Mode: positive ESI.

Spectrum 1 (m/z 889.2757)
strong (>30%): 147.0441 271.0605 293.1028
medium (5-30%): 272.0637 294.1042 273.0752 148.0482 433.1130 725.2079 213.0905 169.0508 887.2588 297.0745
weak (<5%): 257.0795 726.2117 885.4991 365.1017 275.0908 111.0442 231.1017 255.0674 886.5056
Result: Tentative composition C42H49O21+. Another ion of the same compound would help confirm this. It comes off at 316 s.
Peak assignments: m/z 147.0441 C9H7O2+; m/z 213.0905 C14H13O2+; m/z 257.0795 C15H13O4+; m/z 271.0605 C15H11O5+; m/z 273.0752 C15H13O5+; m/z 293.1028 C15H17O6+; m/z 297.0745 C17H13O5+; m/z 365.1017 C21H17O6+; m/z 433.1130 C21H21O10+

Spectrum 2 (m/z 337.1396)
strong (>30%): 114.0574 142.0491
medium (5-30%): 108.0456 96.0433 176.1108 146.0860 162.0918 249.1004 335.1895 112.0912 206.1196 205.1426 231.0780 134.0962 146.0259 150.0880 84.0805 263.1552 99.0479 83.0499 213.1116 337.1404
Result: Fragments with one fitting formula: 134.0962 C9H12N+, 84.0805 C5H10N+, 83.0499 C5H7O+. It comes off at 316 s.

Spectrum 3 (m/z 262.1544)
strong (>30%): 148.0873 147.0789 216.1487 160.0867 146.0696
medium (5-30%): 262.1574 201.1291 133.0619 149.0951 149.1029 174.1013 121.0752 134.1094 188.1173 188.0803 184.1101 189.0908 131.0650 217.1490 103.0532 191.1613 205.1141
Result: C14H20N3O2+; most likely C14H19N3O2 as [M+H]+. No structure assigned. It comes off at 318 s.
Peak assignments: m/z 103.0532 C8H7+; m/z 121.0752 C7H9N2+; m/z 134.1094 C10H14+•; m/z 147.0789 C8H9N3+•; m/z 148.0873 C8H10N3+; m/z 149.0951 C10H13O+; m/z 160.0867 C9H10N3+; m/z 174.1013 C10H12N3+; m/z 188.0803 C10H10N3O+; m/z 188.1173 C11H14N3+; m/z 189.0908 C12H13O2+; m/z 216.1487 C13H18N3+; m/z 262.1574 C14H20N3O2+ (precursor)

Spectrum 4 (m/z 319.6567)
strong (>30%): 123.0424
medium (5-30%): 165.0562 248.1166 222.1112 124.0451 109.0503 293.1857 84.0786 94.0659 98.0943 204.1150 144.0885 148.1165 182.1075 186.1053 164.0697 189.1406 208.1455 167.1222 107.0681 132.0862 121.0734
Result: Fragments with one fitting formula: 94.0659 C6H8N+. It comes off at 319 s.

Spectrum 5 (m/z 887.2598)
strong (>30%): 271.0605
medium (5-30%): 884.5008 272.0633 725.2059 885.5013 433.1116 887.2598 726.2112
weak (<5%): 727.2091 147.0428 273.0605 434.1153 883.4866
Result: C42H47O21+; most likely C42H47O21 as [M]+. No structure assigned. It comes off at 332 s.
Peak assignments: m/z 271.0605 C15H11O5+; m/z 433.1116 C21H21O10+; m/z 725.2059 C36H37O16+; m/z 887.2598 C42H47O21+ (precursor)
Structure candidates for C42H47O21 [M]+, most likely first: 0.46 Pelargonidin 3-(4'''-p-coumarylrutinoside)-5-glucoside, CC1OC(OCC2OC(Oc3cc4c(OC5OC(CO)C(O)C(O)C5O)cc(O)cc4[o+]c3-c3ccc(O)cc3)C(O)C(O)C2O)C(O)C(O)C1OC(=O)C=Cc1ccc(O)cc1; 0.54 none of these

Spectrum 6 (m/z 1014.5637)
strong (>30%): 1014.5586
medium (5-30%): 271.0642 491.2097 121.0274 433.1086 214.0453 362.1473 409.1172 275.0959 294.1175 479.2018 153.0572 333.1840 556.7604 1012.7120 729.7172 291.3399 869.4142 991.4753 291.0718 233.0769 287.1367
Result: Tentative composition C51H84NO19+. It comes off at 334 s.
Peak assignments: m/z 121.0274 C7H5O2+; m/z 153.0572 C11H7N+•; m/z 271.0642 C8H15O10+; m/z 275.0959 C8H19O10+; m/z 287.1367 C13H21NO6+•; m/z 291.0718 C11H15O9+; m/z 294.1175 C11H20NO8+; m/z 333.1840 C23H25O2+; m/z 409.1172 C12H25O15+; m/z 433.1086 C28H17O5+; m/z 479.2018 C35H27O2+; m/z 869.4142 C43H65O18+; m/z 1014.5586 C51H84NO19+ (precursor)

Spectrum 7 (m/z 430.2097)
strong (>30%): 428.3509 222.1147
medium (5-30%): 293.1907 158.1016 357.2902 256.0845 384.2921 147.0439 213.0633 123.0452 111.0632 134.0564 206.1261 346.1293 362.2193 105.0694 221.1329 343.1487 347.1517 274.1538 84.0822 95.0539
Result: Fragments with one fitting formula: 123.0452 C7H7O2+, 105.0694 C8H9+. It comes off at 338 s.

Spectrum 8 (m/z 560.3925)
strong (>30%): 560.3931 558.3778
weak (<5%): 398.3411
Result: Ranked ion formulas (unconfirmed): C33H54NO6+, score 0.34. It comes off at 341 s.

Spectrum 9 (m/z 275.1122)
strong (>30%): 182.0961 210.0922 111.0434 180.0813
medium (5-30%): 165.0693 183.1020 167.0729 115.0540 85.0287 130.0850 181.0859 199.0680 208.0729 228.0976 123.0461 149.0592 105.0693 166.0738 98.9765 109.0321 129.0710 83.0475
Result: Ion formula C12H19O7+; adduct and structure open. Another ion of the same compound would help confirm this. Much of the strong signal is not assigned to this ion. It comes off at 346 s.

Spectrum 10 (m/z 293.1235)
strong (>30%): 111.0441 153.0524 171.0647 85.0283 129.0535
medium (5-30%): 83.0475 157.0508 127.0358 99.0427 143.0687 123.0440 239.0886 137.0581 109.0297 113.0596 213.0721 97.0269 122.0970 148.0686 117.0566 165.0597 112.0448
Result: Tentative composition C12H21O8+. This scan alone may not settle the call. It comes off at 346 s.

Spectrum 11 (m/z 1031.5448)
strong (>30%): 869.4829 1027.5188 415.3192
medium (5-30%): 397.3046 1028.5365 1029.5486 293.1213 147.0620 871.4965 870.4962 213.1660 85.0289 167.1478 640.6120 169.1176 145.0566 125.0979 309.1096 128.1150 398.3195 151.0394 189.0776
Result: Ion formula C51H83O21+; adduct and structure open. This scan alone may not settle the call. It comes off at 355 s.

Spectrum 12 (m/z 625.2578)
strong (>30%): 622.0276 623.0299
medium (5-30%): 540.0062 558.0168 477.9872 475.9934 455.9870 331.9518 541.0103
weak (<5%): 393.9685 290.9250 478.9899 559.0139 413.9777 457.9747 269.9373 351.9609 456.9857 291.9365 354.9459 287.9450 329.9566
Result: Tentative composition C36H37N2O8+. Much of the strong signal is not assigned to this ion. It comes off at 372 s.

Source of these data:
Source: Solanum tuberosum
Instrument: maXis Impact
This injection: material: potato tuber; method: C18 reversed-phase, positive polarity, maXis Impact; treatment: Chips; flesh color: Red; strain: All Red
Project: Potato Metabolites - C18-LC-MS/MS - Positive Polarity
